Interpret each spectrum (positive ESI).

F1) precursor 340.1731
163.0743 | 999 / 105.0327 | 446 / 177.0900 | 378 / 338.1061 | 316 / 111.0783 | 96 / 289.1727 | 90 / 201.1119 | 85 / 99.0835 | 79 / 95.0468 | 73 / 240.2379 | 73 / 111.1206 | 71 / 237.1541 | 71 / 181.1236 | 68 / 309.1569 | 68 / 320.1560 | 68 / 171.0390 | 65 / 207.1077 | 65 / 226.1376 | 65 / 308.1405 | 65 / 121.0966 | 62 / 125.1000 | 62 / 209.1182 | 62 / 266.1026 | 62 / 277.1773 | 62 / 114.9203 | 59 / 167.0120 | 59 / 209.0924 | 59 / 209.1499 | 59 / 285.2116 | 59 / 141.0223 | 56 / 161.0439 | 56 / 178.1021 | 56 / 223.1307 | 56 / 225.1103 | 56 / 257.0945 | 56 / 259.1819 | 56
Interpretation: Likely formula C17H22O6 ([M+NH4]+, ion C17H26NO6+). This scan alone may not settle the call. It comes off at 286 s.
Peaks:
- m/z 95.0468 C6H7O+
- m/z 105.0327 C7H5O+
- m/z 111.0783 C7H11O+
- m/z 161.0439 C6H9O5+ loss of C11H17NO
- m/z 163.0743 C10H11O2+ loss of C7H15NO4
- m/z 177.0900 C11H13O2+ loss of C6H13NO4
- m/z 201.1119 C10H17O4+ loss of C7H9NO2
- m/z 223.1307 C13H19O3+ loss of C4H7NO3
- m/z 225.1103 C12H17O4+ loss of C5H9NO2
- m/z 266.1026 C13H16NO5+ loss of C4H10O

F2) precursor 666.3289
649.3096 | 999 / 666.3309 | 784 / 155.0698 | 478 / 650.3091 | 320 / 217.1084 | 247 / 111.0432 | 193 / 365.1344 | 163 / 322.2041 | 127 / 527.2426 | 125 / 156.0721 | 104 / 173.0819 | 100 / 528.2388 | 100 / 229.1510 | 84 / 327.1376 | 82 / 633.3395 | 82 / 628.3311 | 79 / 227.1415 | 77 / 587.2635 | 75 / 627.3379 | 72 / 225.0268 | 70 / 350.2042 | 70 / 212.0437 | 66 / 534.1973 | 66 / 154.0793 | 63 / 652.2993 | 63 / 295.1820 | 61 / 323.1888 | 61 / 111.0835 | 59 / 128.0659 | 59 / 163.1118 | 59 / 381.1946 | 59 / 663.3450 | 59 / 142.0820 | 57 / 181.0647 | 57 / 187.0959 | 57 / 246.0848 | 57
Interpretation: Best ion formula, uncertain: C30H52NO15+. Likely class: Carboxylic acids and derivatives. This scan alone may not settle the call. It comes off at 288 s.
Peaks:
- m/z 111.0432 C6H7O2+
- m/z 155.0698 C8H11O3+
- m/z 163.1118 C11H15O+
- m/z 181.0647 C13H9O+
- m/z 187.0959 C9H15O4+
- m/z 227.1415 C16H19O+
- m/z 327.1376 C23H19O2+
- m/z 587.2635 C28H43O13+ loss of C2H9NO2
- m/z 649.3096 C30H49O15+ loss of NH3
- m/z 666.3309 C30H52NO15+ precursor

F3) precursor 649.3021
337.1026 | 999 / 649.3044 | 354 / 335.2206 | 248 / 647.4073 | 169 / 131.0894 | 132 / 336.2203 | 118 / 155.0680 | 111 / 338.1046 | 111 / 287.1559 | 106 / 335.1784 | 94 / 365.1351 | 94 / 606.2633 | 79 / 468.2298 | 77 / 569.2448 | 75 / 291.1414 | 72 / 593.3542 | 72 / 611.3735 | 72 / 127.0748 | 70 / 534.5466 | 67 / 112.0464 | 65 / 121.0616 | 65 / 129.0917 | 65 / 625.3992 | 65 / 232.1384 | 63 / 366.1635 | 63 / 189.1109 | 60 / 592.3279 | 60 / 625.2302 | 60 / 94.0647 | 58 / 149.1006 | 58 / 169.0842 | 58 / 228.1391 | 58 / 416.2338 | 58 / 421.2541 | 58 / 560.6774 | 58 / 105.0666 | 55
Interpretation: Best ion formula, uncertain: C30H49O15+. Another ion of the same compound would help confirm this. It comes off at 288 s.
Peaks:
- m/z 127.0748 C7H11O2+
- m/z 129.0917 C7H13O2+
- m/z 155.0680 C8H11O3+
- m/z 169.0842 C9H13O3+
- m/z 189.1109 C9H17O4+
- m/z 291.1414 C13H23O7+
- m/z 335.1784 C26H23+
- m/z 335.2206 C20H31O4+
- m/z 421.2541 C24H37O6+
- m/z 569.2448 C24H41O15+ loss of C6H8
- m/z 649.3044 C30H49O15+ precursor

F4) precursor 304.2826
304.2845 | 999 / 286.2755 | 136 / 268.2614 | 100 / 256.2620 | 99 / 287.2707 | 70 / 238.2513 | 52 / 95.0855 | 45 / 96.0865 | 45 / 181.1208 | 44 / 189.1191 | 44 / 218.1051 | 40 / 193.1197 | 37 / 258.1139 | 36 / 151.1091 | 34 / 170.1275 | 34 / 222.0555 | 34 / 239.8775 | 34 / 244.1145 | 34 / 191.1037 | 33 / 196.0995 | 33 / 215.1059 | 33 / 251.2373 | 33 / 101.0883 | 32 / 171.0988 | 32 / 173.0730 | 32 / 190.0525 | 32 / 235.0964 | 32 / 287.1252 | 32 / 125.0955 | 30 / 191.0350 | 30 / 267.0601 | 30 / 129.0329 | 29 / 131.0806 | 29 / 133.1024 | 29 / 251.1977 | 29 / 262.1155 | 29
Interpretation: Best ion formula, uncertain: C17H38NO3+. This scan alone may not settle the call. It comes off at 293 s.

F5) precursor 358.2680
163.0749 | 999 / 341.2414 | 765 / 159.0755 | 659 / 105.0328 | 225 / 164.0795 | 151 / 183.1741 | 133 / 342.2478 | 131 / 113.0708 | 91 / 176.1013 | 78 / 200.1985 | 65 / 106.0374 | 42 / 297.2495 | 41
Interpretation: Likely formula C18H35N3O4 ([M+H]+, ion C18H36N3O4+). It comes off at 294 s.
Ranked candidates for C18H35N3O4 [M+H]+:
- Citrulline-C12:0, CCCCCCCCCCCC(=O)NC(CCCNC(N)=O)C(=O)O (in silico), p=0.14
- not listed, p=0.86
Peaks:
- m/z 105.0328 C7H5O+
- m/z 113.0708 C5H9N2O+
- m/z 159.0755 C6H11N2O3+ loss of C12H25NO
- m/z 163.0749 C10H11O2+ loss of C8H25N3O2
- m/z 176.1013 C6H14N3O3+ loss of C12H22O
- m/z 183.1741 C12H23O+ loss of C6H13N3O3
- m/z 200.1985 C12H26NO+ loss of C6H10N2O3
- m/z 297.2495 C17H33N2O2+ loss of CH3NO2
- m/z 341.2414 C18H33N2O4+ loss of NH3

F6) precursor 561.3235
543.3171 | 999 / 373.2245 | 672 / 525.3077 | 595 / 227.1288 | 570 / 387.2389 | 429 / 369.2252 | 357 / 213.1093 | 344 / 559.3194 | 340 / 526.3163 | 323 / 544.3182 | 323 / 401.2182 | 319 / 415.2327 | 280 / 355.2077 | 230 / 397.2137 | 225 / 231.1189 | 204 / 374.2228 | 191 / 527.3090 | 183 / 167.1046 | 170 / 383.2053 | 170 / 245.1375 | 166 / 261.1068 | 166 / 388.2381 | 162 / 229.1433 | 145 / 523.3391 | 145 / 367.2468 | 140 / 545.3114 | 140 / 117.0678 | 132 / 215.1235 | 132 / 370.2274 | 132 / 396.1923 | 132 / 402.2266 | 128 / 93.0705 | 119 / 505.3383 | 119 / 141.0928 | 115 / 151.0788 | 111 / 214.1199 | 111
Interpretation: Best ion formula, uncertain: C28H49O11+. It comes off at 296 s.
Peaks:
- m/z 93.0705 C7H9+
- m/z 117.0678 C9H9+
- m/z 167.1046 C10H15O2+
- m/z 213.1093 C11H17O4+
- m/z 227.1288 C12H19O4+
- m/z 229.1433 C12H21O4+
- m/z 231.1189 C11H19O5+
- m/z 245.1375 C12H21O5+
- m/z 355.2077 C19H31O6+
- m/z 367.2468 C21H35O5+ loss of C7H14O6
- m/z 369.2252 C20H33O6+ loss of C8H16O5
- m/z 383.2053 C20H31O7+ loss of C8H18O4
- m/z 387.2389 C20H35O7+ loss of C8H14O4
- m/z 401.2182 C20H33O8+ loss of C8H16O3
- m/z 415.2327 C21H35O8+ loss of C7H14O3
- m/z 505.3383 C26H49O9+ loss of C2O2
- m/z 525.3077 C28H45O9+ loss of 2 H2O
- m/z 543.3171 C28H47O10+ loss of H2O

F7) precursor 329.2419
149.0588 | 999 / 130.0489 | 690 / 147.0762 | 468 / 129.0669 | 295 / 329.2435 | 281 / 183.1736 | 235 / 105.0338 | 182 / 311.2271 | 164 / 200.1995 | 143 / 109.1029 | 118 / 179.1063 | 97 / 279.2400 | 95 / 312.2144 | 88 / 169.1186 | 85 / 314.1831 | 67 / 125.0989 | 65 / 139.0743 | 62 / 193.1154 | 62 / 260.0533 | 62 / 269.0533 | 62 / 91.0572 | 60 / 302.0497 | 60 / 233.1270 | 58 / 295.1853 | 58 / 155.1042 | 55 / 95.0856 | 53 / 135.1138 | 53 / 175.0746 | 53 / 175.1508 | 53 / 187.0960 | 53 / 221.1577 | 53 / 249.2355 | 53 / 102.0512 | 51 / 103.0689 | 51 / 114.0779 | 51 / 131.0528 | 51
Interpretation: Tentatively 5-amino-2-(dodecanoylamino)-5-oxopentanoic acid, CCCCCCCCCCCC(=O)NC(CCC(N)=O)C(=O)O or a related isomer (C17H32N2O4, [M+H]+). Likely class: Carboxylic acids and derivatives. It comes off at 297 s.
Ranked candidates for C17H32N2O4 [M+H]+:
- 5-amino-2-(dodecanoylamino)-5-oxopentanoic acid, CCCCCCCCCCCC(=O)NC(CCC(N)=O)C(=O)O, p=0.58
- not listed, p=0.42
Peaks:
- m/z 95.0856 C7H11+
- m/z 105.0338 C7H5O+
- m/z 129.0669 C5H9N2O2+
- m/z 130.0489 C5H8NO3+ loss of C12H25NO
- m/z 135.1138 C5H15N2O2+ loss of C12H18O2
- m/z 139.0743 C8H11O2+ loss of C9H22N2O2
- m/z 147.0762 C5H11N2O3+ loss of C12H22O
- m/z 149.0588 C9H9O2+ loss of C8H24N2O2
- m/z 155.1042 C9H15O2+ loss of C8H18N2O2
- m/z 175.0746 C11H11O2+ loss of C6H22N2O2
- m/z 179.1063 C11H15O2+ loss of C6H18N2O2
- m/z 183.1736 C12H23O+ loss of C5H10N2O3
- m/z 187.0960 C9H15O4+ loss of C8H18N2
- m/z 193.1154 C7H17N2O4+ loss of C10H16
- m/z 200.1995 C12H26NO+ loss of C5H7NO3
- m/z 312.2144 C17H30NO4+ loss of NH3
- m/z 329.2435 C17H33N2O4+ precursor

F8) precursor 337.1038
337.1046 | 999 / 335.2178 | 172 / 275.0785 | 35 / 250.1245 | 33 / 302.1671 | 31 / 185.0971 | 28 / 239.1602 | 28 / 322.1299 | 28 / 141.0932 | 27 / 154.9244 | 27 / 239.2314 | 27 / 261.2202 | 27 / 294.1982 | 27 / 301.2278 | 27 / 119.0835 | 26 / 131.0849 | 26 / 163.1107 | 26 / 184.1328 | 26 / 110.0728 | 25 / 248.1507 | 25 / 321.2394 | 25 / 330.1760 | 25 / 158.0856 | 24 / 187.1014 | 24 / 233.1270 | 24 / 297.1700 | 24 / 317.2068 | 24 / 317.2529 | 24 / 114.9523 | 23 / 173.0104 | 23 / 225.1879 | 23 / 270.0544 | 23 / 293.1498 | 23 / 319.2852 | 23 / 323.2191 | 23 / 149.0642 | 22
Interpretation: Best ion formula, uncertain: C18H18NaO5+. Another ion of the same compound would help confirm this. It comes off at 299 s.

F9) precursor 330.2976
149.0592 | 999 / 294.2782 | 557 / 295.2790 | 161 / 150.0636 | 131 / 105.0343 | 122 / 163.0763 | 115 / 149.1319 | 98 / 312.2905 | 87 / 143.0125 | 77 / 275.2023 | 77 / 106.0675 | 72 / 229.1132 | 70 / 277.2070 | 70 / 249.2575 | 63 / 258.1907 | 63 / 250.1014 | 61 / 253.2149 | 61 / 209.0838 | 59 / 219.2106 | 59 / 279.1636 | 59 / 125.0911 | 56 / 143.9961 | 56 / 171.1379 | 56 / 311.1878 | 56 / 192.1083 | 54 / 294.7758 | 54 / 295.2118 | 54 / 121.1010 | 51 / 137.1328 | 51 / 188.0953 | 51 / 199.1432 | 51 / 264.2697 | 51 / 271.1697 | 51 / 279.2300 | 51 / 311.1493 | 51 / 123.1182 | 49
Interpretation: Best ion formula, uncertain: C19H40NO3+. This scan alone may not settle the call. It comes off at 300 s.

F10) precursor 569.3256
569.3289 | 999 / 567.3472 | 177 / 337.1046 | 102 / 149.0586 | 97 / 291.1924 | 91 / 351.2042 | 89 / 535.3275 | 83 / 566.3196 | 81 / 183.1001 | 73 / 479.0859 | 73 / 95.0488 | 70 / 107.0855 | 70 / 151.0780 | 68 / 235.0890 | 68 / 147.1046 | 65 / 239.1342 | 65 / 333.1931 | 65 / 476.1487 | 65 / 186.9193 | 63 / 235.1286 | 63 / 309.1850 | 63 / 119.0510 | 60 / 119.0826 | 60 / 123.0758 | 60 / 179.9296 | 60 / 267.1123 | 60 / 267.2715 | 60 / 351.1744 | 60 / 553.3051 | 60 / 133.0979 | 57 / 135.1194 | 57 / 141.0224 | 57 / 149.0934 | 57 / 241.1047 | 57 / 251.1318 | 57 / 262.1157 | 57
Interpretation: Best ion formula, uncertain: C28H50NaO10+. Another ion of the same compound would help confirm this. It comes off at 300 s.

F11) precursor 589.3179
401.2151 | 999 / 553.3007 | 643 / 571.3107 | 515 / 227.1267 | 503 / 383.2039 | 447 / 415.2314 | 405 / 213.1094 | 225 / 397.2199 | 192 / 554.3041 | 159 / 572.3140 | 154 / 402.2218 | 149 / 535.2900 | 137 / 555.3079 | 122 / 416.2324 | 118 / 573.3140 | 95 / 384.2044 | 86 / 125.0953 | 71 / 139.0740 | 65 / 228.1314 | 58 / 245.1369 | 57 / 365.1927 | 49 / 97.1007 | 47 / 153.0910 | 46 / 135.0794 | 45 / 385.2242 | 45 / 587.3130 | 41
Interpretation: Best ion formula, uncertain: C29H49O12+. It comes off at 301 s.
Peaks:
- m/z 97.1007 C7H13+
- m/z 125.0953 C8H13O+
- m/z 135.0794 C9H11O+
- m/z 139.0740 C8H11O2+
- m/z 153.0910 C9H13O2+
- m/z 213.1094 C11H17O4+
- m/z 227.1267 C12H19O4+
- m/z 245.1369 C12H21O5+
- m/z 365.1927 C20H29O6+
- m/z 383.2039 C20H31O7+
- m/z 385.2242 C20H33O7+
- m/z 397.2199 C21H33O7+ loss of C8H16O5
- m/z 401.2151 C20H33O8+ loss of C9H16O4
- m/z 415.2314 C21H35O8+ loss of C8H14O4
- m/z 535.2900 C29H43O9+ loss of 3 H2O
- m/z 553.3007 C29H45O10+ loss of 2 H2O
- m/z 571.3107 C29H47O11+ loss of H2O

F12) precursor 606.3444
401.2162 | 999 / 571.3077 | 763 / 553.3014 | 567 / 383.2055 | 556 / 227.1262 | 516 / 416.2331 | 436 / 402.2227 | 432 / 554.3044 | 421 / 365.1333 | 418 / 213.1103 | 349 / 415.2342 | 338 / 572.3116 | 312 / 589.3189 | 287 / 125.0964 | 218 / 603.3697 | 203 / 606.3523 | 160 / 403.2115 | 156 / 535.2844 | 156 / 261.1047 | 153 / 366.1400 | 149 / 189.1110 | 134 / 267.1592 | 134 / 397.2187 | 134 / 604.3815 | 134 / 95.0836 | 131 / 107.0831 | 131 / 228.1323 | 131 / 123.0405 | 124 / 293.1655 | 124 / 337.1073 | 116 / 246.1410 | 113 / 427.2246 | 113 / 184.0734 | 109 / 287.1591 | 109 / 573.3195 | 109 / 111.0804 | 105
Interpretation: Best ion formula, uncertain: C29H52NO12+. It comes off at 301 s.
Peaks:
- m/z 95.0836 C7H11+
- m/z 107.0831 C8H11+
- m/z 111.0804 C7H11O+
- m/z 125.0964 C8H13O+
- m/z 184.0734 C12H10NO+
- m/z 189.1110 C9H17O4+
- m/z 213.1103 C11H17O4+
- m/z 227.1262 C12H19O4+
- m/z 267.1592 C15H23O4+
- m/z 337.1073 C13H21O10+
- m/z 366.1400 C14H24NO10+
- m/z 383.2055 C20H31O7+
- m/z 397.2187 C21H33O7+
- m/z 401.2162 C20H33O8+
- m/z 403.2115 C16H35O11+
- m/z 415.2342 C21H35O8+ loss of C8H17NO4
- m/z 535.2844 C29H43O9+ loss of H9NO3
- m/z 553.3014 C29H45O10+ loss of 2 H2O + NH3
- m/z 571.3077 C29H47O11+ loss of H2O + NH3
- m/z 589.3189 C29H49O12+ loss of NH3

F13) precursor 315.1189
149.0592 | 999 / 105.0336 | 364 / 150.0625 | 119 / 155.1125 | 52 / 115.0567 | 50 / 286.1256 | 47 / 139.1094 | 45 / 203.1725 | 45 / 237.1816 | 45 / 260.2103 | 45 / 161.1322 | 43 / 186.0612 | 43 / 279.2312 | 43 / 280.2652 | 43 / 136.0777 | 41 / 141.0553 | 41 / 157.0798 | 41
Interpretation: Tentatively Diethylene glycol dibenzoate, O=C(OCCOCCOC(=O)c1ccccc1)c1ccccc1 or a related isomer (C18H18O5, [M+H]+). This scan alone may not settle the call. It comes off at 302 s.
Ranked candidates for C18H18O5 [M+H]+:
- Diethylene glycol dibenzoate, O=C(OCCOCCOC(=O)c1ccccc1)c1ccccc1, p=0.23
- not listed, p=0.77
Peaks:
- m/z 105.0336 C7H5O+
- m/z 141.0553 C7H9O3+ loss of C11H10O2
- m/z 149.0592 C9H9O2+ loss of C9H10O3

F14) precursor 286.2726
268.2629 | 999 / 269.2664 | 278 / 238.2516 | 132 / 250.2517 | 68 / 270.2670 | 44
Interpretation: Tentatively 1-aminoheptadec-3-ene-1,2-diol, CCCCCCCCCCCCCC=CC(O)C(N)O or a related isomer (C17H35NO2, [M+H]+). It comes off at 303 s.
Peaks:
- m/z 238.2516 C16H32N+ loss of CH4O2
- m/z 250.2517 C17H32N+ loss of 2 H2O
- m/z 268.2629 C17H34NO+ loss of H2O

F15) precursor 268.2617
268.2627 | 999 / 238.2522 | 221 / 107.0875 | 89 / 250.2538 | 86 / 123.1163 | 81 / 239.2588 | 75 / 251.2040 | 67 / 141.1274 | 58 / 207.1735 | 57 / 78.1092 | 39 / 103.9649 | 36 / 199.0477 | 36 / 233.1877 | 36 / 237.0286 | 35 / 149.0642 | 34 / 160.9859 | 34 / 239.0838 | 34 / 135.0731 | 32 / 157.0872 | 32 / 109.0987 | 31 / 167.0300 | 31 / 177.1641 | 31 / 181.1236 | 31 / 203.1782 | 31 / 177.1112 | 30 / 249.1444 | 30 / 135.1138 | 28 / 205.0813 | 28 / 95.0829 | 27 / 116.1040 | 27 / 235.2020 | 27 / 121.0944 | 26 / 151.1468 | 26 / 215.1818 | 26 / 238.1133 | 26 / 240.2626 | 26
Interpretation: Best ion formula, uncertain: C17H34NO+. This scan alone may not settle the call. It comes off at 303 s.

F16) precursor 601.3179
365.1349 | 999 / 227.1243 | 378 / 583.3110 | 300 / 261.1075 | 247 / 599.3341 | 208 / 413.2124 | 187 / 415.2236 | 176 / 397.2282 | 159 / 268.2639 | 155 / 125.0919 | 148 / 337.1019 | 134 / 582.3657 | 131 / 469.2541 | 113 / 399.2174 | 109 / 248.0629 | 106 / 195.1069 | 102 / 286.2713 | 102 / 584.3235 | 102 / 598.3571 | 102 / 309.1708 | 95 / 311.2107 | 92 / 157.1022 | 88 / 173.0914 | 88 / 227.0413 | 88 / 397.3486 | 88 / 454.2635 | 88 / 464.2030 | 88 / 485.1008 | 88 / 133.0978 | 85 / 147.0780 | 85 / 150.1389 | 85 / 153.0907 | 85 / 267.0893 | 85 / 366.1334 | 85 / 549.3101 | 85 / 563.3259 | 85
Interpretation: Best ion formula, uncertain: C30H49O12+. This scan alone may not settle the call. Some main peaks are unassigned, so the spectrum may be mixed. It comes off at 305 s.

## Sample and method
Organism: Homo sapiens
MS platform: maXis
Study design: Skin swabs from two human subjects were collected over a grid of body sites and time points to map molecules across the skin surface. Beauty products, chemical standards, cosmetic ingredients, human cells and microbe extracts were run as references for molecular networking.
Sample: material: skin swab
Project: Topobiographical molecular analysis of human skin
